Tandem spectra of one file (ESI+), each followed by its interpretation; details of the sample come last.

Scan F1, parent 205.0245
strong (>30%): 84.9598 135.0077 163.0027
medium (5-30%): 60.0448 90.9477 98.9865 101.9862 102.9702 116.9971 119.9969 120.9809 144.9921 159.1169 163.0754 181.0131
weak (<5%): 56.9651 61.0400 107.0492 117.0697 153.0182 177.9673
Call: Likely calcium adduct ion: CaC3H9N4O4+. RT = 1.4 min

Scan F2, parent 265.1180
strong (>30%): 130.0499 [C5H8NO3+] 163.0026
medium (5-30%): 61.0401 84.0446 [C4H6NO+] 84.9597 91.0542 [C7H7+ benzyl/tropylium] 98.9866 116.9971 129.0660 [C5H9N2O2+] 135.0076 136.0759 [C8H10NO+] 144.9921 147.0763 [C5H11N2O3+] 177.9671 181.0130 205.0250
weak (<5%): 83.0606 [C4H7N2+] 101.0710 [C4H9N2O+] 102.9702 177.0294 210.0052 219.0179
Call: [M+H]+ of C13H16N2O4, probably Phenylacetylglutamine, NC(=O)CCC(NC(=O)Cc1ccccc1)C(=O)O. Class: Carboxylic acids and derivatives. RT = 1.5 min.
Structure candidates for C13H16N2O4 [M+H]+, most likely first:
Phenylacetylglutamine, NC(=O)CCC(NC(=O)Cc1ccccc1)C(=O)O: 0.90
other: 0.10

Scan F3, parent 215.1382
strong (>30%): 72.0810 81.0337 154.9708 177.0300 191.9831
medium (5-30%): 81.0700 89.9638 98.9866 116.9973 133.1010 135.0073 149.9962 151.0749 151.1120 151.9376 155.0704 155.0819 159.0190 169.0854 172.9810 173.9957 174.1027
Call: Best ion formula, uncertain: C10H19N2O3+. Another ion of the same compound would help confirm this. Some main peaks are unassigned, so the spectrum may be mixed. RT = 1.3 min

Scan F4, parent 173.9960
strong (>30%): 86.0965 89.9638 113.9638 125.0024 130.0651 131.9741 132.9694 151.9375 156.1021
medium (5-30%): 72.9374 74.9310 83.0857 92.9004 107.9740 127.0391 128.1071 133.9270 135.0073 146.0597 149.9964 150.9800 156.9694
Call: Mass differences fit NH3 to 156.9694. No confident formula. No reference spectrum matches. RT = 1.5 min

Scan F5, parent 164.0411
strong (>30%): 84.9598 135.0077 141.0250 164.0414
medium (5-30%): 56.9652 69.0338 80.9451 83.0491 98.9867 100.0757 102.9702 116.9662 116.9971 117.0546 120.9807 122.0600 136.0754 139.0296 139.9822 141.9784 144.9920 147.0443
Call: No confident formula. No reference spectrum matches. RT = 1.4 min

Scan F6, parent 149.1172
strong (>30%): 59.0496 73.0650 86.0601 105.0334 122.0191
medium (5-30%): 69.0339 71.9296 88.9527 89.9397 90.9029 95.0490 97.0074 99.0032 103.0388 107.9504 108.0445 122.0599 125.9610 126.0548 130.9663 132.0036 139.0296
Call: Likely formula C7H16O3 ([M+H]+, ion C7H17O3+). RT = 1.4 min

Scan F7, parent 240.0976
strong (>30%): 70.0655 [C4H8N+] 89.0597 [C4H9O2+] 105.0336 [C7H5O+] 114.0663 [C4H8N3O+] 161.0518 165.1025 [C9H13N2O+ (CHNO3 lost)] 194.0920 [C9H12N3O2+ (CH2O2 lost)] 205.1223 240.0984 [precursor]
medium (5-30%): 61.0401 127.0385 [C6H7O3+] 133.0859 163.0757 179.0175 179.0625 180.0629 197.0292 198.9705 199.0257 216.9800 221.1550 234.9904
Call: Best ion formula, uncertain: C10H14N3O4+. RT = 1.5 min

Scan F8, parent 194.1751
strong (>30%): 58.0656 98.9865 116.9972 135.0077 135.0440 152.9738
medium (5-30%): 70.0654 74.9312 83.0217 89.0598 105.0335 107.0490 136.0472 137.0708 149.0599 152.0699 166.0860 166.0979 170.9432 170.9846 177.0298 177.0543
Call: No confident formula. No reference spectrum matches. RT = 1.4 min

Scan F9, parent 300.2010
strong (>30%): 89.0597 [C4H9O2+] 133.0859 [C6H13O3+] 283.1749 [C12H27O7+ (NH3 lost)]
medium (5-30%): 61.0400 177.1115 254.0333
weak (<5%): 181.1729 183.9220 210.0431 236.0237
Call: [M+NH4]+ of C12H26O7, probably Hexaethylene glycol, OCCOCCOCCOCCOCCOCCO. Class: Organooxygen compounds. RT = 1.4 min.
Structure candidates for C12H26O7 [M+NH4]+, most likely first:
Hexaethylene glycol, OCCOCCOCCOCCOCCOCCO: 0.76
other: 0.24

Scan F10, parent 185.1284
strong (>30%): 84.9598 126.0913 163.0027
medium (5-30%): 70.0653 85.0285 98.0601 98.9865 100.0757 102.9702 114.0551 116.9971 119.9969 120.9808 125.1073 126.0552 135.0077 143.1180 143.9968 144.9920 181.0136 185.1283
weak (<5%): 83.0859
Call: Likely formula C9H16N2O2 ([M+H]+, ion C9H17N2O2+). RT = 1.4 min

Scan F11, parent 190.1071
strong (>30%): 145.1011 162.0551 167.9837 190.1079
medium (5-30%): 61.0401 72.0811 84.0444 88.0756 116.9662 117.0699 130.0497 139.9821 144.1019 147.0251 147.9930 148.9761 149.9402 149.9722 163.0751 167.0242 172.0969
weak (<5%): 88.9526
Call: Ion formula C8H16NO4+; adduct and structure open. Some main peaks are unassigned, so the spectrum may be mixed. RT = 1.3 min

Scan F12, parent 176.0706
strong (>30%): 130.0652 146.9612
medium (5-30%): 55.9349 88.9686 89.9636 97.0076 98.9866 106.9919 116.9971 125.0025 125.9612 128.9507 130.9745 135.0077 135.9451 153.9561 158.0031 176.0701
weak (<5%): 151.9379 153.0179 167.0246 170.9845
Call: Tentatively Indole-3-acetic acid, O=C(O)Cc1c[nH]c2ccccc12 (C10H9NO2, [M+H]+). RT = 1.5 min

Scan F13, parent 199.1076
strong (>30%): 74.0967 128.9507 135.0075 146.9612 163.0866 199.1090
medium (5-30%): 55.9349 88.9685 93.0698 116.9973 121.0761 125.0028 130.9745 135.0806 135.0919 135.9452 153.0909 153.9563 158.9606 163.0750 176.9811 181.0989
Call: Best ion formula, uncertain: C9H15N2O3+. Another ion of the same compound would help confirm this. Some main peaks are unassigned, so the spectrum may be mixed. RT = 1.4 min

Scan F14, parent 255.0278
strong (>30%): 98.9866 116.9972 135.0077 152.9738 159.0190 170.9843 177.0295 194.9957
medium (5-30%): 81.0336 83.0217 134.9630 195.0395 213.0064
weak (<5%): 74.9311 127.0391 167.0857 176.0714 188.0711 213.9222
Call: Fragments with one fitting formula: 81.0336 C5H5O+. Ranked ion formulas (unconfirmed): C9H8ClN4O3+ (score 0.19, explains 76%). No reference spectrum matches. RT = 1.5 min

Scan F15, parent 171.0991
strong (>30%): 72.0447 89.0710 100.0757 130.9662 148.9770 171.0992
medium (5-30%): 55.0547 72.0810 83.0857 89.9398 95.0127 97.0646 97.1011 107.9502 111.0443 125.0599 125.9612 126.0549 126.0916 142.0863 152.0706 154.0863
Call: Ion formula C7H16NaO3+; adduct and structure open. Another ion of the same compound would help confirm this. Some main peaks are unassigned, so the spectrum may be mixed. RT = 1.3 min

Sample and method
Acquired on: Q Exactive
Study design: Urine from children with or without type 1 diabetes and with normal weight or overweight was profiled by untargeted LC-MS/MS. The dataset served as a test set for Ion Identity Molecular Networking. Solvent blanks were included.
Sample: run type: blank; method: C18 RP-UHPLC, positive mode, Q Exactive
Project: IIN - Seed Urine Data
Accession: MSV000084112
